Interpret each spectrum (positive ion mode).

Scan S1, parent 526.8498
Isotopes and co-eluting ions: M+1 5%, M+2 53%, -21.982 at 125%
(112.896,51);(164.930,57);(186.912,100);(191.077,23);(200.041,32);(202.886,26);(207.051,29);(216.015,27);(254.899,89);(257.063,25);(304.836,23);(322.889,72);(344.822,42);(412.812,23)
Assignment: Likely inorganic or metal-containing ion. Elutes at 36 s. Energy setting: 32.

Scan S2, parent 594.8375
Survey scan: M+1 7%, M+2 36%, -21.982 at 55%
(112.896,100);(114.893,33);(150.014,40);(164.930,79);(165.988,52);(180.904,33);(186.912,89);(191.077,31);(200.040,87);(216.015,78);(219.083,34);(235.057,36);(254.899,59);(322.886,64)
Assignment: Likely inorganic or metal-containing ion. Elutes at 36 s. Energy setting: 32.

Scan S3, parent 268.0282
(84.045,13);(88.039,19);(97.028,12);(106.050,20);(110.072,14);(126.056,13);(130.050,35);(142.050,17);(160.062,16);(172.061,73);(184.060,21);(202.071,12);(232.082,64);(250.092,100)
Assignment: Small ions: 142.050 C6H8NO3+, 130.050 C5H8NO3+, 106.050 C3H8NO3+, 97.028 C5H5O2+, 88.039 C3H6NO2+, 84.045 C4H6NO+. Elutes at 38 s. Energy setting: 32.

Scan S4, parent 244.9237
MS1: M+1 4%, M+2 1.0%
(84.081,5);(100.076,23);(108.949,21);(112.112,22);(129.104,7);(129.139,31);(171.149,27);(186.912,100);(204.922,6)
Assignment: Not annotated. Elutes at 35 s. Energy setting: 32.

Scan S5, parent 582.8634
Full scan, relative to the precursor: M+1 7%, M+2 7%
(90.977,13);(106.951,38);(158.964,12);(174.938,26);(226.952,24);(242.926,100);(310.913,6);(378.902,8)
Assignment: Likely inorganic or metal-containing ion. Elutes at 35 s. Energy setting: 32.

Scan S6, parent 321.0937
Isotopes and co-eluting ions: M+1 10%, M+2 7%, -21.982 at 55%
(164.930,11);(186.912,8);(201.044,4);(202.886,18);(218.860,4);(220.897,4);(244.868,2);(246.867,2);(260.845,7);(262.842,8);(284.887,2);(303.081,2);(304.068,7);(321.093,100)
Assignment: Composition C10H19KN4NaO4+; not identified further. Another ion of the same compound would help confirm this. Elutes at 36 s. Energy setting: 32.

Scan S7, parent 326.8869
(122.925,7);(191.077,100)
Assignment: Likely inorganic or metal-containing ion. A better scan would help confirm this. The spectrum may be mixed. Elutes at 35 s. Energy setting: 32.

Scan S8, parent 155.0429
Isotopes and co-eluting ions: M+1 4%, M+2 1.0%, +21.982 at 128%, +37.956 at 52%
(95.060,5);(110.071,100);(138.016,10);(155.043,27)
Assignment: Composition C4H8N2NaO3+; not identified further. Much of the strong signal is not assigned to this ion. Elutes at 37 s. Energy setting: 32.

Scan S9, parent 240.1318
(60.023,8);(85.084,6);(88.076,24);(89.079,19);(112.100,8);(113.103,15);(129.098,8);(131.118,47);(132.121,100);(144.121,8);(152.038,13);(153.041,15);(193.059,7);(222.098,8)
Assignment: Composition C9H19N3NaO3+; not identified further. Another ion of the same compound would help confirm this. The spectrum may be mixed. Elutes at 38 s. Energy setting: 32.

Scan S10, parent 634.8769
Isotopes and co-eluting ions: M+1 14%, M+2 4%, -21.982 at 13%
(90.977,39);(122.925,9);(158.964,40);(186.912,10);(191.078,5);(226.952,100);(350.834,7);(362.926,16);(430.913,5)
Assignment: Likely inorganic or metal-containing ion. Elutes at 35 s. Energy setting: 32.

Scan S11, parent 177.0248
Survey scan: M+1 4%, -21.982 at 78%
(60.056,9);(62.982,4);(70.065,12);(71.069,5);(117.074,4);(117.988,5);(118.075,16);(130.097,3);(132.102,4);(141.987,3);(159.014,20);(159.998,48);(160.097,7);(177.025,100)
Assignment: Losses from the precursor: NH3 to 159.998, H2O to 159.014. Elutes at 37 s. Energy setting: 32.

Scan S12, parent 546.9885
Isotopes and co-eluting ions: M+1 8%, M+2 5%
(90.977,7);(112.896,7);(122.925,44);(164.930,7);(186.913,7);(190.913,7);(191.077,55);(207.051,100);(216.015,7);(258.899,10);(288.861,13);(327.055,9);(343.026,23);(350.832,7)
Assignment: Likely inorganic or metal-containing ion. A better scan would help confirm this. Elutes at 35 s. Energy setting: 32.

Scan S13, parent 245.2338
(104.107,100) = C5H14NO+ (C7H15N3 lost)
Assignment: Best ion formula, uncertain: C12H29N4O+. The spectrum may be mixed. Elutes at 37 s. Energy setting: 32.

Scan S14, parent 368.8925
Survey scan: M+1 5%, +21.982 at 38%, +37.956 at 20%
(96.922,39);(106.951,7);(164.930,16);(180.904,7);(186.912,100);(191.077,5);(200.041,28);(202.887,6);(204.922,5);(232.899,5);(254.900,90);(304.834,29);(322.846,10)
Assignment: Likely inorganic or metal-containing ion. Elutes at 35 s. Energy setting: 32.

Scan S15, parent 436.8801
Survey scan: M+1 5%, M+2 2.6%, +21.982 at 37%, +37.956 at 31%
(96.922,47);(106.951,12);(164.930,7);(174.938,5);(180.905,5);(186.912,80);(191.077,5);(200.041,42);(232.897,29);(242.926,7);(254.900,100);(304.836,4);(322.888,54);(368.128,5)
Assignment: Likely inorganic or metal-containing ion. Elutes at 36 s. Energy setting: 32.

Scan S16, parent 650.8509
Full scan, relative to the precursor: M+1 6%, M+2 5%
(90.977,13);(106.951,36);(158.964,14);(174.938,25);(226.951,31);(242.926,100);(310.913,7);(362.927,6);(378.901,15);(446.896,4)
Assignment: Likely inorganic or metal-containing ion. Elutes at 35 s. Energy setting: 32.

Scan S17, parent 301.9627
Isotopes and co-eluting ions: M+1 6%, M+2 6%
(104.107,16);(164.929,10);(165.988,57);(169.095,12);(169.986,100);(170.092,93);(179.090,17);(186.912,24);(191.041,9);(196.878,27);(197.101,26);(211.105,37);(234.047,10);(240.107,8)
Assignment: No confident match or formula. Elutes at 37 s. Energy setting: 32.

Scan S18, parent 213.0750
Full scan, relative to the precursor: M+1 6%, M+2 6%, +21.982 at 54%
(110.072,100) = C5H8N3+ (CH6KNO2 lost);(122.072,8) = C6H8N3+ (H6KNO2 lost);(138.066,5) = C6H8N3O+ (H6KNO lost);(150.066,5);(156.077,46) = C6H10N3O2+ (H4KN lost);(167.093,15);(178.061,9);(195.088,23)
Assignment: [M+K]+ of C6H14N4O2; best candidate, uncertain: Arginine, NC(N)=NCCCC(N)C(=O)O. Likely class: Carboxylic acids and derivatives. Another ion of the same compound would help confirm this. Elutes at 37 s. Energy setting: 32.

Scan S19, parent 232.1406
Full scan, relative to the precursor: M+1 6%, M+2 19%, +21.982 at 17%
(60.056,5);(70.065,14) = C4H8N+ (C4H10N4O3 lost);(100.051,10) = C3H6N3O+ (C5H12N2O2 lost);(112.087,5) = C5H10N3+ (C3H8N2O3 lost);(115.087,6) = C5H11N2O+ (C3H7N3O2 lost);(116.071,13) = C5H10NO2+ (C3H8N4O lost);(158.093,16) = C6H12N3O2+ (C2H6N2O lost);(172.108,7) = C7H14N3O2+ (CH4N2O lost);(173.092,13) = C7H13N2O3+ (CH5N3 lost);(175.119,11) = C6H15N4O2+ (C2H3NO lost);(197.104,3) = C8H13N4O2+ (H2O + NH3 lost);(198.087,4);(215.114,15) = C8H15N4O3+ (NH3 lost);(232.141,100) = precursor
Assignment: Tentatively Gly-Arg, N=C(N)NCCCC(NC(=O)CN)C(=O)O or a related isomer (C8H17N5O3, [M+H]+). Likely class: Carboxylic acids and derivatives. Elutes at 37 s. Energy setting: 32.
Possible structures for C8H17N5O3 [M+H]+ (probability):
  Gly-Arg, N=C(N)NCCCC(NC(=O)CN)C(=O)O 0.64
  Arginylglycine, N=C(N)NCCCC(N)C(=O)NCC(=O)O 0.03
  something else 0.33

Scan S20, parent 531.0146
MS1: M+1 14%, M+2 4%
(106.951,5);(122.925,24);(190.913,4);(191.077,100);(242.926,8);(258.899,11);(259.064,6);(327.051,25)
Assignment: No confident match or formula. Elutes at 35 s. Energy setting: 32.

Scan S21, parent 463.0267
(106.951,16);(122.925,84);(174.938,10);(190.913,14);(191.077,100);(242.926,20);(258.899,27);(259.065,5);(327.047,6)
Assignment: Likely inorganic or metal-containing ion. A better scan would help confirm this. The spectrum may be mixed. Elutes at 35 s. Energy setting: 32.

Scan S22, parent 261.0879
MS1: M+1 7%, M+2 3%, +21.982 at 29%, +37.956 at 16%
(84.081,2) = C5H10N+ (C3H8NNaO4S lost);(87.055,1) = C3H7N2O+ (C5H11NaO3S lost);(129.102,3) = C6H13N2O+ from *N1CCN(CCO)CC1;(130.051,1) = C5H8NO3+ (C3H10NNaOS lost);(147.113,1) = C6H15N2O2+ (C2H3NaO2S lost);(157.134,4) = C8H17N2O+ from *CCN1CCN(CCO)CC1;(174.020,1) = C4H9NNaO3S+ (C4H9NO lost);(185.056,2);(202.082,1);(209.091,1);(226.080,1);(227.065,1);(244.092,1);(261.088,100) = precursor
Assignment: Likely 4-(2-Hydroxyethyl)-1-piperazineethanesulfonic acid, O=S(=O)(O)CCN1CCN(CCO)CC1 (C8H18N2O4S, [M+Na]+). Likely class: Diazinanes. A better scan would help confirm this. Elutes at 37 s. Energy setting: 32.
Possible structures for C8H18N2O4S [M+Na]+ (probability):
  4-(2-Hydroxyethyl)-1-piperazineethanesulfonic acid, O=S(=O)(O)CCN1CCN(CCO)CC1 0.89
  something else 0.11

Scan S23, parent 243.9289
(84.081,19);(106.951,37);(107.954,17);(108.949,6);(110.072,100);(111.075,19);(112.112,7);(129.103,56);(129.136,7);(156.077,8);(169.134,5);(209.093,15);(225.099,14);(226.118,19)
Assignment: Likely inorganic or metal-containing ion. A better scan would help confirm this. The spectrum may be mixed. Elutes at 35 s. Energy setting: 32.

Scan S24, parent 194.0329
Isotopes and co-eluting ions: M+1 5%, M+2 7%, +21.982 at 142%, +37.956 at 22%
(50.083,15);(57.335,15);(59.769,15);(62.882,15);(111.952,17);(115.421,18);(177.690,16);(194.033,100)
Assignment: Composition C6H9KN3O2+; not identified further. Another ion of the same compound would help confirm this. Much of the strong signal is not assigned to this ion. Elutes at 35 s. Energy setting: 32.

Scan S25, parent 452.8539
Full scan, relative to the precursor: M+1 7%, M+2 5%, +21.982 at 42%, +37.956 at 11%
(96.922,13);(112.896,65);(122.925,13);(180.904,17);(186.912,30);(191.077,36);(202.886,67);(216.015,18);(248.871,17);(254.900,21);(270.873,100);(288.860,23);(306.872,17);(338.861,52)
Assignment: Likely inorganic or metal-containing ion. Elutes at 36 s. Energy setting: 32.

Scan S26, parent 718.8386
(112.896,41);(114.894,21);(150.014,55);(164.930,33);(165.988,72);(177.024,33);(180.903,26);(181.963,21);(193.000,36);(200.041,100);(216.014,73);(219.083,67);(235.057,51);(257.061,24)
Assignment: Probably not a sample metabolite as such: salt cluster ion, C10H10O20Na10K+. A better scan would help confirm this. Elutes at 36 s. Energy setting: 32.

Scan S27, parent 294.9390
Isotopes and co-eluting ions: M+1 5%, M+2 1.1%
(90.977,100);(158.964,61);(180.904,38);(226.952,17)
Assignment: Likely inorganic or metal-containing ion. Elutes at 35 s. Energy setting: 32.

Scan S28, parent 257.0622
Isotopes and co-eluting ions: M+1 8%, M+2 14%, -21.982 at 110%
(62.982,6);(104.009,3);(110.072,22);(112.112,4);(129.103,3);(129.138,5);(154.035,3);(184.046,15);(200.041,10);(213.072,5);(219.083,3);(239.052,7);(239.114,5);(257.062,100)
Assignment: Losses from the precursor: H2O to 239.052, CO2 to 213.072. Elutes at 36 s. Energy setting: 32.

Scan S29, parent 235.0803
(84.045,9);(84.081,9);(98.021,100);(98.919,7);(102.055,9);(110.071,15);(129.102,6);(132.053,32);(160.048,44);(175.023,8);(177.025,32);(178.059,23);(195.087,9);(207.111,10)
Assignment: Losses from the precursor: C2H5NO2 to 160.048. Small ions: 110.071 C5H8N3+, 102.055 C4H8NO2+, 84.081 C5H10N+, 84.045 C4H6NO+. The spectrum may be mixed. Elutes at 37 s. Energy setting: 32.

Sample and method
Organism: Homo sapiens
Acquired on: Thermo Q Exactive HF-X Orbitrap
Preparation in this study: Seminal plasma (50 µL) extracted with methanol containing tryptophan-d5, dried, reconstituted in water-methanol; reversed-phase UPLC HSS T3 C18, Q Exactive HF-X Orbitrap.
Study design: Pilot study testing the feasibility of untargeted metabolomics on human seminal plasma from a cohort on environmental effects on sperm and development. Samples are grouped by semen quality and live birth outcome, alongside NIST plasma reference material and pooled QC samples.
Birth outcome: Not-live birth
Clinical group: low semen quality
Material: seminal plasma
Sample: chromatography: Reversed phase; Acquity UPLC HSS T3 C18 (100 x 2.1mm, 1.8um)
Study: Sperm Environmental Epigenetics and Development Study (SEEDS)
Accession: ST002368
